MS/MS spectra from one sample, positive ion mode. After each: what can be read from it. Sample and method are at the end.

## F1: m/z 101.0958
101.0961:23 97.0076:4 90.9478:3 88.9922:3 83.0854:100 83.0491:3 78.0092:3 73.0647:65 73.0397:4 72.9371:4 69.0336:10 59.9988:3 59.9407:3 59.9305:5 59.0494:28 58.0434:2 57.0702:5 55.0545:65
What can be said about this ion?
Likely formula C6H12O ([M+H]+, ion C6H13O+). tR 0.0 min.
Peaks:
101.0961 C6H13O+ precursor
83.0854 C6H11+ loss of H2O
73.0647 C4H9O+ loss of C2H4
59.0494 C3H7O+ loss of C3H6
57.0702 C4H9+ loss of C2H4O
55.0545 C4H7+ loss of C2H6O

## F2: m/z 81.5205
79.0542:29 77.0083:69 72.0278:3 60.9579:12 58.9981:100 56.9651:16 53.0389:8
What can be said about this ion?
No confident formula. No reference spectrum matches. tR 1.3 min.

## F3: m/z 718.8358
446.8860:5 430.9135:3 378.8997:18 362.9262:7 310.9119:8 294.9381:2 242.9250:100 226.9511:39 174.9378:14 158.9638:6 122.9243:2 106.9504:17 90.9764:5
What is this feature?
Reads as salt cluster ion (C10H10O20Na10K+). tR 1.4 min.

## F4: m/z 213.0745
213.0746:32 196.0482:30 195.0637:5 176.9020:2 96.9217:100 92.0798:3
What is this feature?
The ion is C6H14KN4O2+. Another ion of the same compound would help confirm this. Much of the strong signal is not assigned to this ion. tR 1.5 min.

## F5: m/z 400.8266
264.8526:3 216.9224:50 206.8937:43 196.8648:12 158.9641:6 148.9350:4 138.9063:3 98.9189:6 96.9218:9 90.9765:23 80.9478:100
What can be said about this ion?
Reads as inorganic or metal-containing ion. tR 1.5 min.

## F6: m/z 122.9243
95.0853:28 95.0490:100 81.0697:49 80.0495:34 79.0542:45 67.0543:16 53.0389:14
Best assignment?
No confident formula. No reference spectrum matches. tR 1.5 min.

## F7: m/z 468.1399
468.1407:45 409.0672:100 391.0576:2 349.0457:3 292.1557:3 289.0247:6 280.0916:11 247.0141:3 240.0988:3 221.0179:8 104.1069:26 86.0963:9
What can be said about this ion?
Precursor loses C3H9N to 409.0672. By mass alone: 104.1069 C5H14NO+, 86.0963 C5H12N+. No confident formula. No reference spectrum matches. tR 1.6 min.

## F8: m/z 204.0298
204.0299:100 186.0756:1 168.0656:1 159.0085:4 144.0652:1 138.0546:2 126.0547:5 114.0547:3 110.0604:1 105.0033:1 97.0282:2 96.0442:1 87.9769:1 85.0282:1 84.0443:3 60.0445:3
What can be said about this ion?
Likely formula C5H11NO4S ([M+Na]+, ion C5H11NNaO4S+). Another ion of the same compound would help confirm this. tR 1.7 min.
Peaks:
204.0299 C5H11NNaO4S+ precursor
159.0085 C4H8NaO3S+ loss of CH3NO
114.0547 C5H8NO2+ loss of H3NaO2S
97.0282 C5H5O2+
96.0442 C5H6NO+
85.0282 C4H5O2+
84.0443 C4H6NO+
60.0445 C2H6NO+

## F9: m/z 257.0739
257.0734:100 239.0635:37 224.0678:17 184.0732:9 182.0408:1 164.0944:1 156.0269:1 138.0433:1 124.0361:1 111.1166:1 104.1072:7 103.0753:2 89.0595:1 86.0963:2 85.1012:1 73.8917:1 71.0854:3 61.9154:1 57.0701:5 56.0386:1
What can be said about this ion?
Tentatively Ethylenediaminetriacetic acid, O=C(O)CNCCN(CC(=O)O)CC(=O)O (C8H14N2O6, [M+Na]+). Likely class: Carboxylic acids and derivatives. Another ion of the same compound would help confirm this. tR 1.8 min.
Peaks:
257.0734 C8H14N2NaO6+ precursor
239.0635 C8H12N2NaO5+ loss of H2O
104.1072 C5H14NO+
103.0753 C5H11O2+
89.0595 C4H9O2+
86.0963 C5H12N+
71.0854 C5H11+
57.0701 C4H9+

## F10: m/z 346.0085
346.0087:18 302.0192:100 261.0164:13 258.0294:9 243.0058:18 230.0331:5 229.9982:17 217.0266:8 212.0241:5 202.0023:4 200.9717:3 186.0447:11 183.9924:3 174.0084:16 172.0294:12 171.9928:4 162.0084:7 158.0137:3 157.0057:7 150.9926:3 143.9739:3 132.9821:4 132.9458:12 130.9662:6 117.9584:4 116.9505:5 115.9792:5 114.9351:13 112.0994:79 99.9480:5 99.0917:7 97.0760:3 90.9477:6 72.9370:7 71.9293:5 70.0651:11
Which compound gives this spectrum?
Reads as iron adduct ion (FeC10H14N2O8+). This scan alone may not settle the call. tR 1.8 min.

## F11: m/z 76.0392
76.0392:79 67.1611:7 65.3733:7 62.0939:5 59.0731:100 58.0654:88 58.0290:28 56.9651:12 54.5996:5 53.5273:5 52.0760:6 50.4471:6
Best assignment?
The ion is C2H6NO2+. Much of the strong signal is not assigned to this ion. tR 1.9 min.

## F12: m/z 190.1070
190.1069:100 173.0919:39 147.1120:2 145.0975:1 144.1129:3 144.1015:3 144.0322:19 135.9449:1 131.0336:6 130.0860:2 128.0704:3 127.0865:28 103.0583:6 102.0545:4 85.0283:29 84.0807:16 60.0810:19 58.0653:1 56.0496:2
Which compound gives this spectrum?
The ion is C8H16NO4+. tR 1.9 min.

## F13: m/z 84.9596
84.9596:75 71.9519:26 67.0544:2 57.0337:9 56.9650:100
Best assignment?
Precursor loses CO to 56.9650. No confident formula. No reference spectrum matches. tR 2.0 min.

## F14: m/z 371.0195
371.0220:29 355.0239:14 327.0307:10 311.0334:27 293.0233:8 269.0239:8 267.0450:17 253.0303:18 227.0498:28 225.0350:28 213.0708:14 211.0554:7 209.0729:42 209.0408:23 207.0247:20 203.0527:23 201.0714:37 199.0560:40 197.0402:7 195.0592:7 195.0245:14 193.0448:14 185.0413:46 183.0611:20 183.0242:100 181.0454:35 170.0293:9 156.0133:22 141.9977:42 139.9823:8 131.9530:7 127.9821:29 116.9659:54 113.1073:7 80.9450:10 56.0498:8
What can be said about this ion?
By mass alone: 113.1073 C6H13N2+, 56.0498 C3H6N+. No confident formula. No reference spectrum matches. tR 2.0 min.

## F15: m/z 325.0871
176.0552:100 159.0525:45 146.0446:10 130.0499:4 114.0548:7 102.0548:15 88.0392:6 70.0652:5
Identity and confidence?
Likely formula C10H16N2O10 ([M+H]+, ion C10H17N2O10+). Likely class: Carboxylic acids and derivatives. tR 2.1 min.
Peaks:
176.0552 C6H10NO5+
146.0446 C5H8NO4+
130.0499 C5H8NO3+
114.0548 C5H8NO2+
102.0548 C4H8NO2+
88.0392 C3H6NO2+
70.0652 C4H8N+
Candidates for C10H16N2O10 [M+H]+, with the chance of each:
0.50 N,N,N',N'-tetrakis(carboxymethyl)ethane-1,2-diamine oxide, O=C(O)C[N+]([O-])(CC[N+]([O-])(CC(=O)O)CC(=O)O)CC(=O)O
0.03 O=C(O)CN(CC(=O)O)OCCON(CC(=O)O)CC(=O)O
0.47 something else

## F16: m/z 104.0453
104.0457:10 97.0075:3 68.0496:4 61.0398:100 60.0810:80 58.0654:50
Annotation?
The ion is C2H6N3O2+. tR 2.1 min.

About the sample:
Species: Homo sapiens
Method: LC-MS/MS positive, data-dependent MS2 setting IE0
Material: plasma
Title: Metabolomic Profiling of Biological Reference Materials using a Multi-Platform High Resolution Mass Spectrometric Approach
